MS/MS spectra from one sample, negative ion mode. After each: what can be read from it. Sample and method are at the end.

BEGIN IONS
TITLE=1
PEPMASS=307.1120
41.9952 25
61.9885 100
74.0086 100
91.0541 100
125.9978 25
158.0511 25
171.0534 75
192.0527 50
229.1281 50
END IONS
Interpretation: Ion formula probably C15H19N2O3S-. (p = 0.63). Retention 153 s.
Peak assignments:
  91.0541 C7H7-

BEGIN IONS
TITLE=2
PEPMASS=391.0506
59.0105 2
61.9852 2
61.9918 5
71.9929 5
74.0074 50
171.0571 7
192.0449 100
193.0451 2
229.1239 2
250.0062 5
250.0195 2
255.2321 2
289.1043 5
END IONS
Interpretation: Candidate ion formulas, none certain: C18H16ClN2O4S- (score 0.15, explains 72%). Retention 153 s.

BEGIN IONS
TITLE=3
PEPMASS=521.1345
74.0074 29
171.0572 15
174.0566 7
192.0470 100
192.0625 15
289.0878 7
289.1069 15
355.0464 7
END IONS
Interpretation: Candidate ion formulas, none certain: C22H25N4O9S- (score 0.12, explains 100%). Retention 154 s.

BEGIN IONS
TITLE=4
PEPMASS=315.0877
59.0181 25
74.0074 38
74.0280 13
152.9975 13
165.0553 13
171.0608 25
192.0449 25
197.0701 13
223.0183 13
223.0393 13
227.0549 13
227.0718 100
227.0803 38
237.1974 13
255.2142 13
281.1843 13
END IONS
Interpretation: Ion formula probably C17H15O6-. Some main peaks are unassigned, so the spectrum may be mixed. Retention 155 s.

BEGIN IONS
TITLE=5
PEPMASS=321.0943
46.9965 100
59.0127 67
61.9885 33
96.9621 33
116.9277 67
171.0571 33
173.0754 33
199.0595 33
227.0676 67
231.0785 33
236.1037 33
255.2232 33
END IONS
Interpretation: Ion formula C12H21N2O4S2-; adduct and structure open. Class: Carboxylic acids and derivatives. A better scan would help confirm this. (p = 0.95). Retention 155 s.
Peak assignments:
  46.9965 CH3S-
  59.0127 C2H3O2-
  171.0571 C10H7N2O-
  173.0754 C7H13N2OS-
  199.0595 C5H15N2O2S2-
  227.0676 C10H15N2S2- (C2H6O4 lost)

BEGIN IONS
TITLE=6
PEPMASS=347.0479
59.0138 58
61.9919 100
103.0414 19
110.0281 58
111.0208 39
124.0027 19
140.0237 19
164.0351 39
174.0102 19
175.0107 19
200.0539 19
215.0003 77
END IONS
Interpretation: Candidate ion formulas, none certain: C13H16ClN2O5S- (score 0.09, explains 100%). Low-mass fragments fit 59.0138 C2H3O2-. Retention 156 s.

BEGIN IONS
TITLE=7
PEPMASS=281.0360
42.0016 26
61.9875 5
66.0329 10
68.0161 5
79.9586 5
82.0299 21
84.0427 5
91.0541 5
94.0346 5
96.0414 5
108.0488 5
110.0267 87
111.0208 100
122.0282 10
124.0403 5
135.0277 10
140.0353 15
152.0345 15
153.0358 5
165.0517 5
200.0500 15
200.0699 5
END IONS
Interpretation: Low-mass fragments fit 140.0353 C6H6NO3-, 82.0299 C4H4NO-. Retention 156 s.

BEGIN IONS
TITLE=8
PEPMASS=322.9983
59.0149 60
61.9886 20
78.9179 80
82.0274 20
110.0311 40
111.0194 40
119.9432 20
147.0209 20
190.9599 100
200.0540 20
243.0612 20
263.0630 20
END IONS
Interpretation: Low-mass fragments fit 111.0194 C4H3N2O2-, 59.0149 C2H3O2-. Retention 156 s.

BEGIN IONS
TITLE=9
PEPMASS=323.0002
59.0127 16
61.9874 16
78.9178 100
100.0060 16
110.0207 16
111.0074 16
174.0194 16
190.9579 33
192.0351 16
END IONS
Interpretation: Mass differences fit C5H8O4 to 190.9579. Low-mass fragments fit 59.0127 C2H3O2-. Retention 158 s.

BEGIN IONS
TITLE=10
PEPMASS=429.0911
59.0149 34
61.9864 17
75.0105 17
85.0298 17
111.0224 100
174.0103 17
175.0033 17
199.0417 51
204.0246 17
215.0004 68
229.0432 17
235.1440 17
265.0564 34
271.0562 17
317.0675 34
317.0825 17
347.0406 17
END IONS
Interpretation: Low-mass fragments fit 85.0298 C4H5O2-, 59.0149 C2H3O2-. Retention 160 s.

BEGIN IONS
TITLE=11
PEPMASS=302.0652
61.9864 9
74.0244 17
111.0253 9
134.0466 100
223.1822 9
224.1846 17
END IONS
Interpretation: Likely Adenosine, Nc1ncnc2c1ncn2C1OC(CO)C(O)C1O (C10H13N5O4, [M+Cl]-). (p = 0.79). Retention 162 s.
Peak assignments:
  74.0244 C2H4NO2-
Possible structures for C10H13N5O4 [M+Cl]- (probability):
  Adenosine, Nc1ncnc2c1ncn2C1OC(CO)C(O)C1O 0.79
  other 0.21

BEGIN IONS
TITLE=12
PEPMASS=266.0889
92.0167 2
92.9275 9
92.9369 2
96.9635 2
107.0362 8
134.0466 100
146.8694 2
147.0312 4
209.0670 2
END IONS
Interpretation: [M-H]- of C10H13N5O4; best candidate, uncertain: Adenosine, Nc1ncnc2c1ncn2C1OC(CO)C(O)C1O. (p = 0.52). Retention 163 s.
Peak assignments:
  134.0466 C5H4N5-
Possible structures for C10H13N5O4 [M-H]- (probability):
  Adenosine, Nc1ncnc2c1ncn2C1OC(CO)C(O)C1O 0.52
  4-(6-aminopurin-9-yl)-2-(hydroxymethyl)oxolane-3,4-diol, Nc1ncnc2c1ncn2C1(O)COC(CO)C1O 0.04
  other 0.44

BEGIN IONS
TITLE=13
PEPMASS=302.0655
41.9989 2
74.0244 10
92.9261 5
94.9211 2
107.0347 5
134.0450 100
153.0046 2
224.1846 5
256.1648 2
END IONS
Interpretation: Likely Adenosine, Nc1ncnc2c1ncn2C1OC(CO)C(O)C1O (C10H13N5O4, [M+Cl]-). (p = 0.81). Retention 163 s.
Peak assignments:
  74.0244 C2H4NO2-
  107.0347 C3H7O4-
  134.0450 C4H8NO4-
Possible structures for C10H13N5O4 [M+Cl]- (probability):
  Adenosine, Nc1ncnc2c1ncn2C1OC(CO)C(O)C1O 0.81
  other 0.19

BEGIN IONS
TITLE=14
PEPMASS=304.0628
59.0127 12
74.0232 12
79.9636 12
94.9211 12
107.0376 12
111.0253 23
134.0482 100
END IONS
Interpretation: Likely Adenosine, Nc1ncnc2c1ncn2C1OC(CO)C(O)C1O (C10H13N5O4, [M+Cl]-). The selected precursor is its M+2 isotope peak. (p = 0.72). Retention 163 s.

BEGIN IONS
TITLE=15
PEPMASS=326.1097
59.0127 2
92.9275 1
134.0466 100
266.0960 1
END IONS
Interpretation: Likely Adenosine, Nc1ncnc2c1ncn2C1OC(CO)C(O)C1O (C10H13N5O4, [M+CH3COO]-). Class: Purine nucleosides. (p = 0.72). Retention 163 s.
Possible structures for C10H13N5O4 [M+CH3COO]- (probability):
  Adenosine, Nc1ncnc2c1ncn2C1OC(CO)C(O)C1O 0.72
  other 0.28

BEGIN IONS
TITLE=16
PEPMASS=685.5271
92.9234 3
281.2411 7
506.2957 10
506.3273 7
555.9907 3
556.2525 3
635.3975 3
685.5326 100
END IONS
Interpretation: Ion formula probably C38H74N2O6P-. A better scan would help confirm this. Retention 163 s.

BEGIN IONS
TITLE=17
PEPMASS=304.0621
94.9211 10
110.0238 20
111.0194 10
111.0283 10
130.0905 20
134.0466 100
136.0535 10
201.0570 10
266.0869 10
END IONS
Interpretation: Tentatively Adenosine, Nc1ncnc2c1ncn2C1OC(CO)C(O)C1O or a related isomer (C10H13N5O4, [M+Cl]-). The selected precursor is its M+2 isotope peak. (p = 0.53). Retention 164 s.

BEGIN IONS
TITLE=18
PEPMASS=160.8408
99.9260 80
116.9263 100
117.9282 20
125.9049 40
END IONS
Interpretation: Reads as inorganic or metal-containing ion. A better scan would help confirm this. (p = 0.78). Retention 164 s.

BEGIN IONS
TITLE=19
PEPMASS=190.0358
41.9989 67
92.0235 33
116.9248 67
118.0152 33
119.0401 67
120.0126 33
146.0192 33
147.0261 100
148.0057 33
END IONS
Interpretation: Ion formula probably C7H4N5O2-. A better scan would help confirm this. Some main peaks are unassigned, so the spectrum may be mixed. Retention 164 s.

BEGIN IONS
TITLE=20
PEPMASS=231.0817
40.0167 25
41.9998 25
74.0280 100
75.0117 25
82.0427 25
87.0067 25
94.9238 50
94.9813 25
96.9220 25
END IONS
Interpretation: Ion formula C9H15N2O3S-; adduct and structure open. A better scan would help confirm this. Some main peaks are unassigned, so the spectrum may be mixed. Retention 164 s.

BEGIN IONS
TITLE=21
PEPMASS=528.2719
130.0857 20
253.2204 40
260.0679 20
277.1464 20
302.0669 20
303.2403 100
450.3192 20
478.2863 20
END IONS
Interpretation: Likely formula C26H44NO8P ([M-H]-, ion C26H43NO8P-). A better scan would help confirm this. (p = 0.81). Retention 165 s.
Peak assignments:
  260.0679 C10H15NO5P-
Possible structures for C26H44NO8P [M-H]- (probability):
  CCCCCC=CCC=CCC=CCC=CCCCC(=O)OC(COC=O)COP(=O)(O)OCCN (in silico) 0.09
  CCCCCC=CCC=CCC=CCC=CCCCC(=O)OCC(COP(=O)(O)OCCN)OC=O (in silico) 0.04
  other 0.87

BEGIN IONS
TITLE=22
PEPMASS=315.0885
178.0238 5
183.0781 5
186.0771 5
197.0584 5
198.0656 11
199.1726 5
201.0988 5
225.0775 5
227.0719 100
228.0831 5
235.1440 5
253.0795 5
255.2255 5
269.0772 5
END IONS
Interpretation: Ion formula probably C17H15O6-. A better scan would help confirm this. (p = 0.85). Retention 165 s.
Peak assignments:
  227.0719 C14H11O3- (C3H4O3 lost)

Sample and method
Species: Homo sapiens
Mass spectrometer: ABI Sciex 6600 TripleTOF
Preparation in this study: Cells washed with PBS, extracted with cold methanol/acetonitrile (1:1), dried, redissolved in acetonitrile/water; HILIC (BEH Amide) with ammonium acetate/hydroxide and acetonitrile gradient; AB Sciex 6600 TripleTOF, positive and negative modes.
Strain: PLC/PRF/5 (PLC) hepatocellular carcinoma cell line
Material: Cultured cells
Genotype: circLARP2 knockout
This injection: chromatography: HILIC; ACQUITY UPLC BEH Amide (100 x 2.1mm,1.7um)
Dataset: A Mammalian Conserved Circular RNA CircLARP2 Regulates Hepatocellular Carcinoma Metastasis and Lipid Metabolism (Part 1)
